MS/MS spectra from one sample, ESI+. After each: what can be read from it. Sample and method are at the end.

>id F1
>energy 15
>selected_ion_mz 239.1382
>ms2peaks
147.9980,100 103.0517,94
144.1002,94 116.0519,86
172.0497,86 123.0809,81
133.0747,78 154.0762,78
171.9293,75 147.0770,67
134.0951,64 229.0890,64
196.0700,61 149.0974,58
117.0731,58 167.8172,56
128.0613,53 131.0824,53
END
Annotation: The ion is C12H19N2O3+. This scan alone may not settle the call. Much of the strong signal is not assigned to this ion. Eluted at 3.4 min.

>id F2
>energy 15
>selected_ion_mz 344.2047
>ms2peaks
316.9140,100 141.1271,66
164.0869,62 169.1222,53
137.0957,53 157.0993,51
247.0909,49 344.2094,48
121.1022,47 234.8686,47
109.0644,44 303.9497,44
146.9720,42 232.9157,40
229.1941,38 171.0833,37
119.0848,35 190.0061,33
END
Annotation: Tentative composition C17H30NO6+. This scan alone may not settle the call. Much of the strong signal is not assigned to this ion. Eluted at 3.0 min.

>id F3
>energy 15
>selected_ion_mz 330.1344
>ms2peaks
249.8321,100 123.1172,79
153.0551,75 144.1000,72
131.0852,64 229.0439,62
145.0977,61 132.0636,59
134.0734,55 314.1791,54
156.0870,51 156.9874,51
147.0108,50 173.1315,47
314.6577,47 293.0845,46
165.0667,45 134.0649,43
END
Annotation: The ion is C15H24NO5S+. This scan alone may not settle the call. Much of the strong signal is not assigned to this ion. Eluted at 3.6 min.

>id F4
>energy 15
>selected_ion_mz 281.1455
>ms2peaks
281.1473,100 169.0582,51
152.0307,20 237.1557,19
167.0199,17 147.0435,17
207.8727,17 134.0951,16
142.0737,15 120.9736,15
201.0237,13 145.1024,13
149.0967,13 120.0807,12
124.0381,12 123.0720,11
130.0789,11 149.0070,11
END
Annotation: Mass differences fit CO2 to 237.1557. Eluted at 3.5 min.

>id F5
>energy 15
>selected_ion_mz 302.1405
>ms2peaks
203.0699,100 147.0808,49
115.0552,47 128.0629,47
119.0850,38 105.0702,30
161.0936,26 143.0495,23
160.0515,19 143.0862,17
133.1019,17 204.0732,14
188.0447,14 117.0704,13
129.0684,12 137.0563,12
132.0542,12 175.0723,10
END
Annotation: Tentative composition C17H20NO4+. This scan alone may not settle the call. Eluted at 3.1 min.
Peaks:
- 203.0699 = C12H11O3+
- 147.0808 = C10H11O+
- 143.0862 = C11H11+
- 143.0495 = C10H7O+
- 133.1019 = C10H13+
- 119.0850 = C9H11+
- 117.0704 = C9H9+
- 115.0552 = C9H7+
- 105.0702 = C8H9+

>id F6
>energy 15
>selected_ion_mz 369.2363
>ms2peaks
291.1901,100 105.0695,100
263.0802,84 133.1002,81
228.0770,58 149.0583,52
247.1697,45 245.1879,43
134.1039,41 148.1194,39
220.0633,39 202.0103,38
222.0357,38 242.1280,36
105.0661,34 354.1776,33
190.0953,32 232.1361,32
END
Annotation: Tentative composition C19H33N2O5+. This scan alone may not settle the call. Eluted at 3.0 min.
Peaks:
- 291.1901 = C13H27N2O5+
- 247.1697 = C16H23O2+
- 245.1879 = C12H25N2O3+
- 133.1002 = C10H13+
- 105.0695 = C8H9+
- 105.0661 = C3H9N2O2+

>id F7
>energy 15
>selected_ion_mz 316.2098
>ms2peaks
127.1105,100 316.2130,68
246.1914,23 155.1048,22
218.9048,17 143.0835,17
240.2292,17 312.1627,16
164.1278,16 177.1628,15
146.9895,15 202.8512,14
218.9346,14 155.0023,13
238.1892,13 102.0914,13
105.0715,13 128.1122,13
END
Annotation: Tentative composition C16H30NO5+. This scan alone may not settle the call. Much of the strong signal is not assigned to this ion. Eluted at 3.1 min.

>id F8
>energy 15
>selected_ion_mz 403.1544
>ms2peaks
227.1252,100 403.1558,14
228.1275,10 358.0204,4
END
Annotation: The ion is C16H28NaO10+. This scan alone may not settle the call. Eluted at 3.0 min.
Peaks:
- 403.1558 = C16H28NaO10+ precursor
- 227.1252 = C10H20NaO4+

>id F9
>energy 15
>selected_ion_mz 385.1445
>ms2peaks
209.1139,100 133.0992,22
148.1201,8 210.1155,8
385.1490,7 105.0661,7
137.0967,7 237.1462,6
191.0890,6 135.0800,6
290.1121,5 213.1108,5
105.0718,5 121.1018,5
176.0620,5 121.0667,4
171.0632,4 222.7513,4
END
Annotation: Ion C16H26NaO9+, likely [M+Na]+ of C16H26O9; structure open. This scan alone may not settle the call. Eluted at 3.6 min.
Peaks:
- 385.1490 = C16H26NaO9+ precursor
- 237.1462 = C12H22NaO3+
- 209.1139 = C10H18NaO3+
- 171.0632 = C6H12NaO4+
- 137.0967 = C9H13O+
- 135.0800 = C9H11O+
- 121.1018 = C9H13+

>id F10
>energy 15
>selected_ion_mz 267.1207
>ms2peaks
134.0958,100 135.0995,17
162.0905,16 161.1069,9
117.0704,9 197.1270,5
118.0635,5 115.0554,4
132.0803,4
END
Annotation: Tentative composition C14H19O5+. This scan alone may not settle the call. Much of the strong signal is not assigned to this ion. Eluted at 3.4 min.

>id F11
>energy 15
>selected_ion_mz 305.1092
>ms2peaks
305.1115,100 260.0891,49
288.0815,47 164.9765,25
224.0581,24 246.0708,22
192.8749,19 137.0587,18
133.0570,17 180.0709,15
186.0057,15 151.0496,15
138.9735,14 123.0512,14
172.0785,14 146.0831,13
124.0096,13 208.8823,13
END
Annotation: Mass differences fit NH3 to 288.0815, CH3NO to 260.0891. Ranked ion formulas (unconfirmed): C11H21N4O2S2+ (score 0.28, explains 69%). Eluted at 2.9 min.

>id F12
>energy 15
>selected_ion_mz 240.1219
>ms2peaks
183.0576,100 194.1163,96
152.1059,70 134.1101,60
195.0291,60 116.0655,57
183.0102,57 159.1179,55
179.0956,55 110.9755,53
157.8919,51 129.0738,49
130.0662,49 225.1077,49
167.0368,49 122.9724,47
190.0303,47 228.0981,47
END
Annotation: Tentative composition C12H18NO4+. Another ion of the same compound would help confirm this. Much of the strong signal is not assigned to this ion. Eluted at 3.0 min.

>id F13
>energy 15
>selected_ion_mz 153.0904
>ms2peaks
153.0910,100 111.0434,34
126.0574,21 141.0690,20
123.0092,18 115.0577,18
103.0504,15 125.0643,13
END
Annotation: The ion is C9H13O2+. This scan alone may not settle the call. Eluted at 3.5 min.

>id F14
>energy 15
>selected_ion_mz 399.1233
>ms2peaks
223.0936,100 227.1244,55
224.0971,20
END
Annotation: Tentative composition C16H24NaO10+. Eluted at 3.0 min.
Peaks:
- 227.1244 = C10H20NaO4+
- 223.0936 = C10H16NaO4+

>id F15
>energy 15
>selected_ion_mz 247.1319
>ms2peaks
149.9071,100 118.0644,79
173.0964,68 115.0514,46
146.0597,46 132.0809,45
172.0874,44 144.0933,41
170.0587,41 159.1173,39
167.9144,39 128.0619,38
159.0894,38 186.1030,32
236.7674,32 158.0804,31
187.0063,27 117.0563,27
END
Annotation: Tentative composition C15H19O3+. Much of the strong signal is not assigned to this ion. Eluted at 3.3 min.

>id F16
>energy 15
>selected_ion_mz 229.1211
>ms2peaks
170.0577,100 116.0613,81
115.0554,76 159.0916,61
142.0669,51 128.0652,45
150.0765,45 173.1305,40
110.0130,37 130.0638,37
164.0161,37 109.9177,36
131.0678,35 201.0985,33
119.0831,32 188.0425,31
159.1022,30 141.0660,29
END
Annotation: Tentative composition C15H17O2+. This scan alone may not settle the call. Much of the strong signal is not assigned to this ion. Eluted at 3.3 min.

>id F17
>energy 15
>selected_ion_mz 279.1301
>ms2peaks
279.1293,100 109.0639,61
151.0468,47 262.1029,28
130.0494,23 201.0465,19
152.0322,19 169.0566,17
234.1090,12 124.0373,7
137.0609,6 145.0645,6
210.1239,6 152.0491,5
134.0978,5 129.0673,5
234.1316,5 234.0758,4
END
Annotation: Tentative composition C12H20N2NaO4+. Another ion of the same compound would help confirm this. Eluted at 2.9 min.
Peaks:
- 279.1293 = C12H20N2NaO4+ precursor
- 262.1029 = C12H17NNaO4+
- 234.1090 = C11H17NNaO3+
- 234.0758 = C10H13NNaO4+
- 152.0322 = C5H7NNaO3+
- 151.0468 = C5H8N2NaO2+
- 145.0645 = C10H9O+
- 137.0609 = C8H9O2+
- 134.0978 = C9H12N+
- 130.0494 = C5H8NO3+
- 124.0373 = C4H7NNaO2+
- 109.0639 = C7H9O+

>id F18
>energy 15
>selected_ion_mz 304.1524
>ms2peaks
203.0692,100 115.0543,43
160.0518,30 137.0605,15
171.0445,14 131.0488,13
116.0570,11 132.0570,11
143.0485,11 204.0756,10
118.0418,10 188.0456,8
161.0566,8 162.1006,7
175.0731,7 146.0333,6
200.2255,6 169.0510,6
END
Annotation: Tentative composition C17H22NO4+. Eluted at 3.1 min.
Peaks:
- 203.0692 = C12H11O3+
- 171.0445 = C11H7O2+
- 169.0510 = C8H9O4+
- 143.0485 = C10H7O+
- 137.0605 = C8H9O2+
- 131.0488 = C9H7O+
- 115.0543 = C9H7+

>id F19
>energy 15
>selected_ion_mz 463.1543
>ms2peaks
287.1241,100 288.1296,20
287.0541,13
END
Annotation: Ion C21H28NaO10+, likely [M+Na]+ of C21H28O10; structure open. This scan alone may not settle the call. Eluted at 3.3 min.
Possible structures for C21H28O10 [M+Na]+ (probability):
- gamma-CEHC glucuronide, Cc1c(OC2OC(C(=O)O)C(O)C(O)C2O)cc2c(c1C)OC(C)(CCC(=O)O)CC2 0.36
- not listed 0.64
Peaks:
- 287.1241 = C15H20NaO4+
- 287.0541 = C13H12NaO6+

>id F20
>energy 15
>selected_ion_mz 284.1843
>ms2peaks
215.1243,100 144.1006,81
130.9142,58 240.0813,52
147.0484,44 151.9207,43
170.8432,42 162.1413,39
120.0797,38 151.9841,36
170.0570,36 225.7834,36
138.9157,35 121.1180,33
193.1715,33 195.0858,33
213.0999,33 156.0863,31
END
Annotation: Tentative composition C15H26NO4+. This scan alone may not settle the call. Much of the strong signal is not assigned to this ion. Eluted at 3.4 min.

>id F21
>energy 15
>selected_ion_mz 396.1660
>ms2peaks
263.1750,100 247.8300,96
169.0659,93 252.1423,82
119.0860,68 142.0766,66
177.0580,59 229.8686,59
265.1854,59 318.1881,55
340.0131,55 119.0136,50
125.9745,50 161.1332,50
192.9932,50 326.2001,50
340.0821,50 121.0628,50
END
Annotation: Tentative composition C16H30NO8S+. This scan alone may not settle the call. Eluted at 3.5 min.

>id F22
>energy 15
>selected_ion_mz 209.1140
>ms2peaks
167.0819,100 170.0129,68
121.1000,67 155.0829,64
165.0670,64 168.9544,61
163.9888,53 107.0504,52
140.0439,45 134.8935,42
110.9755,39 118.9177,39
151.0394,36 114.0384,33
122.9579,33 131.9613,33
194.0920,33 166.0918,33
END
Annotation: Mass differences fit 3 H2O to 155.0829. Eluted at 3.2 min.

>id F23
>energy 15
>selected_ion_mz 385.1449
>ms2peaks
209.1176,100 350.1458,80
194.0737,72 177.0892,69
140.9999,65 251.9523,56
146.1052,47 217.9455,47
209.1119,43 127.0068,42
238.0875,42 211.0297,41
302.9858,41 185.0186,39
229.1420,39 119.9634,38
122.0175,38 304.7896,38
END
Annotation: Mass differences fit C6H8O6 to 209.1119. Eluted at 3.2 min.

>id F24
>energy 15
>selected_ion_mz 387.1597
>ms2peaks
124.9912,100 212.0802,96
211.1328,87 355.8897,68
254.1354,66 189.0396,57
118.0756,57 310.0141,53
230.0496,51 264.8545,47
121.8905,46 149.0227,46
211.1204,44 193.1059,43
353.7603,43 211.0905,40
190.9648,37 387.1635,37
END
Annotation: The ion is C16H28NaO9+. This scan alone may not settle the call. Much of the strong signal is not assigned to this ion. Eluted at 3.3 min.

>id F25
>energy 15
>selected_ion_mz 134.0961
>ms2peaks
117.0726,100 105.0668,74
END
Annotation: The ion is C9H12N+. This scan alone may not settle the call. Eluted at 3.4 min.

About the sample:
Mass spectrometer: Waters SYNAPT G2-S
